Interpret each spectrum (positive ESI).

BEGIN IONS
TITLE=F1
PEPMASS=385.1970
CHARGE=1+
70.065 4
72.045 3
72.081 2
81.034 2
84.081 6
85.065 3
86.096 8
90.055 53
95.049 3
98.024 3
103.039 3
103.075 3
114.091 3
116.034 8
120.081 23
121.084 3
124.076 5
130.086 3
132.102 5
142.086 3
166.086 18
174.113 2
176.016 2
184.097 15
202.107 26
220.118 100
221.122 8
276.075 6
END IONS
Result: Tentative composition C18H29N2O7+. Estimated probability 0.85. Eluted at 0.5 min.
Peak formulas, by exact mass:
  m/z 70.065 C4H8N+
  m/z 84.081 C5H10N+
  m/z 86.096 C5H12N+
  m/z 90.055 C3H8NO2+
  m/z 116.034 C4H6NO3+
  m/z 120.081 C8H10N+
  m/z 124.076 C7H10NO+
  m/z 132.102 C6H14NO2+
  m/z 166.086 C9H12NO2+
  m/z 184.097 C9H14NO3+
  m/z 202.107 C9H16NO4+
  m/z 220.118 C9H18NO5+

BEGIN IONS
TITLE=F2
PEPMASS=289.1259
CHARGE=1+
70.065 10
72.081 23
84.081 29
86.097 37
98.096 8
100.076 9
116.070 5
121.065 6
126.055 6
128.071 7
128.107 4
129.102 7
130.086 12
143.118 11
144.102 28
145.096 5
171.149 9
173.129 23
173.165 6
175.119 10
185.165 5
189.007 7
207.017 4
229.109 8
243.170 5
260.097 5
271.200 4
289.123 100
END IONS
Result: By mass alone: 173.129 C8H17N2O2+, 145.096 C6H13N2O2+, 144.102 C7H14NO2+, 143.118 C7H15N2O+, 130.086 C6H12NO2+, 128.107 C7H14NO+, 128.071 C6H10NO2+, 121.065 C8H9O+, 116.070 C5H10NO2+, 100.076 C5H10NO+, 98.096 C6H12N+, 86.097 C5H12N+, 84.081 C5H10N+, 72.081 C4H10N+, 70.065 C4H8N+. Commonly read as 86.097 (leucine or isoleucine immonium), 84.081 (lysine or pipecolate immonium), 70.065 (proline immonium), though other structures fit. Eluted at 0.5 min.

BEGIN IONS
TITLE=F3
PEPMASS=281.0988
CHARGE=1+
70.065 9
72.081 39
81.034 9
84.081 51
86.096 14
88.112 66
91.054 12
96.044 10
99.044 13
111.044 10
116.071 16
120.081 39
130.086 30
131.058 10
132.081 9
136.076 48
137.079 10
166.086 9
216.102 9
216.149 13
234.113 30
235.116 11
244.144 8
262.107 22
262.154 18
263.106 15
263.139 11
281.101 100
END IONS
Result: By mass alone: 116.071 C5H10NO2+, 111.044 C6H7O2+, 99.044 C5H7O2+, 96.044 C5H6NO+, 91.054 C7H7+, 81.034 C5H5O+, 72.081 C4H10N+, 70.065 C4H8N+. Commonly read as 91.054 (benzyl or tropylium), though other structures fit. Eluted at 0.5 min.

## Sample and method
Source: Homo sapiens
Mass spectrometer: Q Exactive
Study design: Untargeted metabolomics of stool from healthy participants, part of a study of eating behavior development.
Sample: method: C18 RP-UHPLC, Q Exactive, positive mode; extract: ethanol-water (9:1); material: stool; clinical group: healthy
Title: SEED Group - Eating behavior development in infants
